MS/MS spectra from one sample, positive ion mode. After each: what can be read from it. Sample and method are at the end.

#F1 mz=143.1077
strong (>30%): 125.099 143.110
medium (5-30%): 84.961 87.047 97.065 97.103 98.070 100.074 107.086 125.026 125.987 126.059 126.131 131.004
Neutral losses: 2 H2O to 107.086, CH2O2 to 97.103, C2H6O to 97.065. Fragments with one fitting formula: 97.065 C6H9O+. No formula scored well. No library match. It comes off at 93 s.

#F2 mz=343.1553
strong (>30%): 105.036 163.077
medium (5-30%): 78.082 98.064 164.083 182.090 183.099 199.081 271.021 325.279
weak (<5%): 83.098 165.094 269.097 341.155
The ion is C20H23O5+. Some main peaks are unassigned, so the spectrum may be mixed. It comes off at 87 s.

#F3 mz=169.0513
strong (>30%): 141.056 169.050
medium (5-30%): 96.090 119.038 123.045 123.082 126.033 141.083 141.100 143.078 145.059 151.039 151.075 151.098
Neutral losses: H2O to 151.039, CO to 141.056, CH2O2 to 123.045. No formula scored well. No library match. It comes off at 104 s.

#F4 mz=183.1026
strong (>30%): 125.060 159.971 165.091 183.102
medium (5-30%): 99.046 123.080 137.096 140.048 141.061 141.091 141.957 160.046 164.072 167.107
Best ion formula, uncertain: C10H15O3+. Possibly formed in the source. It comes off at 84 s.

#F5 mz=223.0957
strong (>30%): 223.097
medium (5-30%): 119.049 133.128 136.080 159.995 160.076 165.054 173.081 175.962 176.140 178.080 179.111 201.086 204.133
The ion is C12H15O4+. This scan alone may not settle the call. Some main peaks are unassigned, so the spectrum may be mixed. It comes off at 85 s.

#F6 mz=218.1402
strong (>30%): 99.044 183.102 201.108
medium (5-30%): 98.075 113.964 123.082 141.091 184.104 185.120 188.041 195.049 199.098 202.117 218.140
Best ion formula, uncertain: C10H20NO4+. This scan alone may not settle the call. Some main peaks are unassigned, so the spectrum may be mixed. It comes off at 86 s.

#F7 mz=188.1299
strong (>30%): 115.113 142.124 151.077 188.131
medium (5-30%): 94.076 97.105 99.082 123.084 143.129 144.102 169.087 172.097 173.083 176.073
Neutral losses: CH2O2 to 142.124. Fragments with one fitting formula: 172.097 C8H14NO3+, 144.102 C7H14NO2+. No formula scored well. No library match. It comes off at 109 s.

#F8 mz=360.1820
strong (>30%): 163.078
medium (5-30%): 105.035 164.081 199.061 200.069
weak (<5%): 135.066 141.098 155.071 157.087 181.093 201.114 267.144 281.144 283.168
Best ion formula, uncertain: C20H26NO5+. Some main peaks are unassigned, so the spectrum may be mixed. It comes off at 89 s.

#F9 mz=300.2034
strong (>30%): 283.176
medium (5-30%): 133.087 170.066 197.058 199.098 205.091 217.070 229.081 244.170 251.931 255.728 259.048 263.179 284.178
Neutral losses: NH3 to 283.176. No formula scored well. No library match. It comes off at 103 s.

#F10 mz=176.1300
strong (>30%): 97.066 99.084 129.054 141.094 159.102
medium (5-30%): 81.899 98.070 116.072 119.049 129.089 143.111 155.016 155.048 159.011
Neutral losses: NH3 to 159.102. Fragments with one fitting formula: 159.102 C8H15O3+. No formula scored well. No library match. It comes off at 83 s.

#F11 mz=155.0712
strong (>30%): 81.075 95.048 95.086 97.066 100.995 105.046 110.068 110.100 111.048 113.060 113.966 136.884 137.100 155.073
Neutral losses: C2H2O to 113.060. Fragments with one fitting formula: 113.060 C6H9O2+, 95.086 C7H11+. No formula scored well. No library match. It comes off at 95 s.

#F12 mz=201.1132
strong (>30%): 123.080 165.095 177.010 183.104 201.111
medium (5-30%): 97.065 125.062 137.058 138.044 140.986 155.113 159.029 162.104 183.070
Best ion formula, uncertain: C10H17O4+. This scan alone may not settle the call. Some main peaks are unassigned, so the spectrum may be mixed. It comes off at 99 s.

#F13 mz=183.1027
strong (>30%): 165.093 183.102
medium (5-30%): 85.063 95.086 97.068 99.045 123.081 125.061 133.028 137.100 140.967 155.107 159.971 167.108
The ion is C10H15O3+. This scan alone may not settle the call. It comes off at 87 s.

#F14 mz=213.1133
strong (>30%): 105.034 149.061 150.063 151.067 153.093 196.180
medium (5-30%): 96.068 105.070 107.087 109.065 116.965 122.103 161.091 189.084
Fragments with one fitting formula: 109.065 C7H9O+, 105.070 C8H9+. No formula scored well. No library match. It comes off at 106 s.

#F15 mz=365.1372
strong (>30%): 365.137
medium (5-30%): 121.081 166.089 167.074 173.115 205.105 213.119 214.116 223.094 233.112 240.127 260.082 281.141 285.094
Best ion formula, uncertain: C20H22NaO5+. Another ion of the same compound would help confirm this. It comes off at 97 s.

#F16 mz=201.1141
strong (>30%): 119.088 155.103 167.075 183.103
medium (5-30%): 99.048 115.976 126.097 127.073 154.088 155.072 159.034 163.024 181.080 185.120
Neutral losses: H2O to 183.103, C2H6O to 155.072. No formula scored well. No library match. It comes off at 95 s.

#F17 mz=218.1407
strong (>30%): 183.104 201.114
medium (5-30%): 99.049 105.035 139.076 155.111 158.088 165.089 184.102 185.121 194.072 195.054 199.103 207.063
Neutral losses: NH3 to 201.114. No formula scored well. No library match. It comes off at 85 s.

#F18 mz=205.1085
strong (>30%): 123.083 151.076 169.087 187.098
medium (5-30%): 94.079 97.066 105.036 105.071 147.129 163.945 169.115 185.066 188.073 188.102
The ion is C9H17O5+. This scan alone may not settle the call. Some main peaks are unassigned, so the spectrum may be mixed. It comes off at 109 s.

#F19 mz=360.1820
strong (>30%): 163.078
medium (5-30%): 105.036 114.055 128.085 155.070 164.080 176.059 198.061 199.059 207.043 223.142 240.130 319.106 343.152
Best ion formula, uncertain: C20H26NO5+. Some main peaks are unassigned, so the spectrum may be mixed. It comes off at 93 s.

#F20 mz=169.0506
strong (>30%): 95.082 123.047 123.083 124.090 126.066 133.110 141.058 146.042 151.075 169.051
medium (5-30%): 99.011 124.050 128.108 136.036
No formula scored well. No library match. It comes off at 100 s.

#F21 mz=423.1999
strong (>30%): 223.094 [C10H16NaO4+] 225.111 [C12H17O4+]
medium (5-30%): 87.047 105.034 [C7H5O+] 180.994 [C2H6NaO8+] 221.076 222.068 224.100 225.080 230.114 235.102 293.119 [C10H22NaO8+] 306.152 319.121
Best ion formula, uncertain: C20H32NaO8+. This scan alone may not settle the call. It comes off at 108 s.

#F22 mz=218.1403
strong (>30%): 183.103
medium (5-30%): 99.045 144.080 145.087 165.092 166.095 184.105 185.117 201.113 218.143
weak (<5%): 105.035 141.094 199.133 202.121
Best ion formula, uncertain: C10H20NO4+. This scan alone may not settle the call. It comes off at 105 s.

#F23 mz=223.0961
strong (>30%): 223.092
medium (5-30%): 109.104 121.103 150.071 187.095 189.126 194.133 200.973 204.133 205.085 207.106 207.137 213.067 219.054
Neutral losses: H2O to 205.085. No formula scored well. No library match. It comes off at 84 s.

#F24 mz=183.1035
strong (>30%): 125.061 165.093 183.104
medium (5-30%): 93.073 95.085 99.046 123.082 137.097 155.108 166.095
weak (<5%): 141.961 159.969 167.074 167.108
Neutral losses: H2O to 165.093, CO to 155.108, CH2O2 to 137.097, C2H4O2 to 123.082. No formula scored well. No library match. It comes off at 108 s.

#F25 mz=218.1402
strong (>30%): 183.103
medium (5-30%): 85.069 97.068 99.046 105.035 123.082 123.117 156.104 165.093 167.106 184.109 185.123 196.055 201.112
The ion is C10H20NO4+. This scan alone may not settle the call. It comes off at 89 s.

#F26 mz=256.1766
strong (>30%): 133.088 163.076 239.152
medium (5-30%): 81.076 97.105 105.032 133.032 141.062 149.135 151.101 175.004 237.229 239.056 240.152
Best ion formula, uncertain: C10H26NO6+. This scan alone may not settle the call. Some main peaks are unassigned, so the spectrum may be mixed. It comes off at 92 s.

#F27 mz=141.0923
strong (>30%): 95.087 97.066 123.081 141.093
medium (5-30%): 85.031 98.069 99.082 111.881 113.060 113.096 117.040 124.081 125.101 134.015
Neutral losses: H2O to 123.081, CO to 113.096, C2H4 to 113.060, CH2O2 to 95.087. Fragments with one fitting formula: 123.081 C8H11O+, 113.096 C7H13O+, 113.060 C6H9O2+. No formula scored well. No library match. It comes off at 85 s.

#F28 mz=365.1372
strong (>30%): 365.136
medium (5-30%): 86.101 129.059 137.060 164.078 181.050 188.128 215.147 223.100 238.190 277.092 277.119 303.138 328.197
Best ion formula, uncertain: C20H22NaO5+. Another ion of the same compound would help confirm this. It comes off at 107 s.

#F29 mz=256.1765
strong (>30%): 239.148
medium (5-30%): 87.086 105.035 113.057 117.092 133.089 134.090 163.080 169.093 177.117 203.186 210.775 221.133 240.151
Best ion formula, uncertain: C10H26NO6+. This scan alone may not settle the call. Some main peaks are unassigned, so the spectrum may be mixed. It comes off at 89 s.

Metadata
Source: Homo sapiens
Mass spectrometer: maXis
Preparation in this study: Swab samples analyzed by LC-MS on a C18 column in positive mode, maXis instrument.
Sample: material: skin swab, head; method: C18 column, positive mode, maXis
Project: Surferbiome London
Keywords: surferbiome, american gut
Accession: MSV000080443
